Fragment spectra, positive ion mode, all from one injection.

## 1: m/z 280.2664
280.2659 = 9999 = C18H34NO+ (precursor); 263.2390 = 6987 = C18H31O+ (NH3 lost); 263.2029 = 1509; 245.2284 = 5092 = C18H29+ (H2O + NH3 lost); 165.1651 = 660 = C12H21+ (C6H13NO lost); 163.1494 = 624 = C12H19+ (C6H15NO lost); 161.1338 = 669; 149.1336 = 736 = C11H17+ (C7H17NO lost); 147.1180 = 655 = C11H15+ (C7H19NO lost); 137.1334 = 654 = C10H17+ (C8H17NO lost); 135.1179 = 787 = C10H15+ (C8H19NO lost); 128.1081 = 679 = C7H14NO+ (C11H20 lost); 123.1179 = 999 = C9H15+ (C9H19NO lost); 121.1021 = 630 = C9H13+ (C9H21NO lost); 114.0923 = 738 = C6H12NO+ (C12H22 lost); 109.1021 = 1492 = C8H13+ (C10H21NO lost); 97.1020 = 622 = C7H13+ (C11H21NO lost); 95.0864 = 1174 = C7H11+ (C11H23NO lost)
Annotation: Tentatively the lipid FA 18:2 amide (C18H33NO, [M+H]+). Confidence 0.65. Retention 1.1 min.

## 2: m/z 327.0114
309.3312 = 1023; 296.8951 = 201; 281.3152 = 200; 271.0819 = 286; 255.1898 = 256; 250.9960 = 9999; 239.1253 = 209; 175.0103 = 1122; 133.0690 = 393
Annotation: Ion formula C9H19Cl3O4P+; adduct and structure open. This scan alone may not settle the call. Some main peaks are unassigned, so the spectrum may be mixed. Retention 1.2 min.

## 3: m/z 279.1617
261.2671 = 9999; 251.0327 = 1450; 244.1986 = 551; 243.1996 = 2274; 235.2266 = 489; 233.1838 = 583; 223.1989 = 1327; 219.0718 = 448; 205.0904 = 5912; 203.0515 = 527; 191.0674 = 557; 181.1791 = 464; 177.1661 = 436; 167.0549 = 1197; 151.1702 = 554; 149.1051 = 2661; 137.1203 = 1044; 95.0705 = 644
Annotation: Tentative composition C16H23O4+. This scan alone may not settle the call. Some main peaks are unassigned, so the spectrum may be mixed. Retention 2.1 min.

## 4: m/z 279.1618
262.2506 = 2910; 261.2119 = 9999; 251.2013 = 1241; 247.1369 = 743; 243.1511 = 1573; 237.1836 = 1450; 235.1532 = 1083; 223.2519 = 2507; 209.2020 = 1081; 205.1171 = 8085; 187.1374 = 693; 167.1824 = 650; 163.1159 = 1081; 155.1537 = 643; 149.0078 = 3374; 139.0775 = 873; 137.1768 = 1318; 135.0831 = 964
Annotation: Ion formula C16H23O4+; adduct and structure open. This scan alone may not settle the call. Some main peaks are unassigned, so the spectrum may be mixed. Retention 0.2 min.

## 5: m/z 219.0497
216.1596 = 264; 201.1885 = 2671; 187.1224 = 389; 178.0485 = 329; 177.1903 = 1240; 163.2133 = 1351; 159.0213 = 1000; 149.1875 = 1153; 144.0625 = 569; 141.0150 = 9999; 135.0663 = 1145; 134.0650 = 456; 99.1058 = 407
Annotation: Tentative composition C12H11O2S+. This scan alone may not settle the call. Some main peaks are unassigned, so the spectrum may be mixed. Retention 1.4 min.

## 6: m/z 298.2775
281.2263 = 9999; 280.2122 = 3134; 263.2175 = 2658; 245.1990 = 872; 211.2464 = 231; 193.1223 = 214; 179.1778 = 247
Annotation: Ion formula C18H36NO2+; adduct and structure open. This scan alone may not settle the call. Some main peaks are unassigned, so the spectrum may be mixed. Retention 0.7 min.

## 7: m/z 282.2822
282.2812 = 9999 = C18H36NO+ (precursor); 265.2548 = 3532 = C18H33O+ (NH3 lost); 247.2439 = 4152 = C18H31+ (H2O + NH3 lost); 163.1495 = 1699; 149.1336 = 2423 = C11H17+ (C7H19NO lost); 142.1240 = 1561 = C8H16NO+ (C10H20 lost); 139.1128 = 1454 = C9H15O+ (C9H21N lost); 135.1179 = 2491 = C10H15+ (C8H21NO lost); 128.1078 = 1822 = C7H14NO+ (C11H22 lost); 125.0969 = 1570 = C8H13O+ (C10H23N lost); 121.1022 = 2201 = C9H13+ (C9H23NO lost); 114.0923 = 3117 = C6H12NO+ (C12H24 lost); 111.1178 = 2780 = C8H15+ (C10H21NO lost); 111.0816 = 1644 = C7H11O+ (C11H25N lost); 109.1020 = 2318 = C8H13+ (C10H23NO lost); 100.0767 = 2002 = C5H10NO+ (C13H26 lost); 97.1020 = 4255 = C7H13+ (C11H23NO lost); 95.0864 = 2514 = C7H11+ (C11H25NO lost)
Annotation: Tentatively the lipid FA 18:1 amide (C18H35NO, [M+H]+). Confidence 0.53. Retention 0.3 min.

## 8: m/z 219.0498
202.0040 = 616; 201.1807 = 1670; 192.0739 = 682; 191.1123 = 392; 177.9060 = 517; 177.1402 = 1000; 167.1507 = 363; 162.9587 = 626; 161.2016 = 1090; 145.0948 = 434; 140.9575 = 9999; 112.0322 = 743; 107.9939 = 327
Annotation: Tentative composition C12H11O2S+. This scan alone may not settle the call. Some main peaks are unassigned, so the spectrum may be mixed. Retention 0.4 min.

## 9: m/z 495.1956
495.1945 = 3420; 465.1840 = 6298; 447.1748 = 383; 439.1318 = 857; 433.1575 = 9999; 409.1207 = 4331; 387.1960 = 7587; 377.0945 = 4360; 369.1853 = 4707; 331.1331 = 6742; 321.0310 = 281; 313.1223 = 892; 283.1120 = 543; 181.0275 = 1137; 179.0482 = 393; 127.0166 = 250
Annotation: Losses from the precursor: CH2O to 465.1840. Ranked ion formulas (unconfirmed): C21H37O9P2+, score 0.81. The first would be C21H36O9P2 as [M+H]+. Under C21H37O9P2+: main product ions: 465.1840 C20H35O8P2+, 439.1318 C17H29O9P2+, 433.1575 C19H31O7P2+, 409.1207 C16H27O8P2+, 387.1960 C19H32O6P+, 377.0945 C15H23O7P2+, 369.1853 C19H30O5P+, 331.1331 C15H24O6P+, 313.1223 C15H22O5P+, 283.1120 C14H20O4P+, 181.0275 C5H10O5P+. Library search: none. Retention 1.1 min.

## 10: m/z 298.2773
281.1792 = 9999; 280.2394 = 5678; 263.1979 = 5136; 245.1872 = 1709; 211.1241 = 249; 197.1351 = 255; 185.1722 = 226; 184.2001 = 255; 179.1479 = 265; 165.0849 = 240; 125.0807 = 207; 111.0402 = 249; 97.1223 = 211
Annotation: Tentative composition C18H36NO2+. Some main peaks are unassigned, so the spectrum may be mixed. Retention 1.7 min.

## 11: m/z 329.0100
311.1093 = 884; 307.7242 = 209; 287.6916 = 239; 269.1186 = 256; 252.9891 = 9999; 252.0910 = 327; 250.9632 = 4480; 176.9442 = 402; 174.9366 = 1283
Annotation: Reads as inorganic or metal-containing ion. This scan alone may not settle the call. Confidence 0.53. Retention 0.1 min.

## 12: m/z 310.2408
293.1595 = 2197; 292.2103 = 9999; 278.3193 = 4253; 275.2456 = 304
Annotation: Tentative composition C18H32NO3+. Another ion of the same compound would help confirm this. Some main peaks are unassigned, so the spectrum may be mixed. Retention 1.6 min.

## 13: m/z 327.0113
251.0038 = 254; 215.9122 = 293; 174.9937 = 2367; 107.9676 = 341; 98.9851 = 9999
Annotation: Tentative composition C9H19Cl3O4P+. Retention 0.1 min.

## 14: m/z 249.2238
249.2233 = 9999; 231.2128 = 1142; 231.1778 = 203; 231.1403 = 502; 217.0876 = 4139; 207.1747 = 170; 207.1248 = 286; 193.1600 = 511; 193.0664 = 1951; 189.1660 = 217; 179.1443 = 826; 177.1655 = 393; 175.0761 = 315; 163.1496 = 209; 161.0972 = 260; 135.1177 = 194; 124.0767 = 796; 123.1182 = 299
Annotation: Tentative composition C17H29O+. This scan alone may not settle the call. Retention 1.8 min.

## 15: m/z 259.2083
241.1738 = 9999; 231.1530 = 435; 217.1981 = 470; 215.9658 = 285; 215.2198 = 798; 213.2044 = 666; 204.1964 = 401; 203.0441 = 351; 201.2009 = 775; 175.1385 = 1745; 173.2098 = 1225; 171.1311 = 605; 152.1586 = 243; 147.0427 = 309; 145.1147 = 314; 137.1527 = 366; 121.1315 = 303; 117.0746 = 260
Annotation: Tentative composition C18H27O+. This scan alone may not settle the call. Some main peaks are unassigned, so the spectrum may be mixed. Retention 1.9 min.

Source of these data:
Source: Mus musculus
Mass spectrometer: LTQ Orbitrap Velos
Preparation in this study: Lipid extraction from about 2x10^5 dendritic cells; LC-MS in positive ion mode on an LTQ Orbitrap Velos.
Treatment: West Nile virus wild type (WNV-NY)
Method: lipidomics, positive mode, LTQ Orbitrap Velos
Material: dendritic cells
Time: 24 h
Dataset: Mouse dendritic cell lipidome response to wild-type West Nile virus (WNV-NY)
Keywords: omics, proteomics, West Nile virus
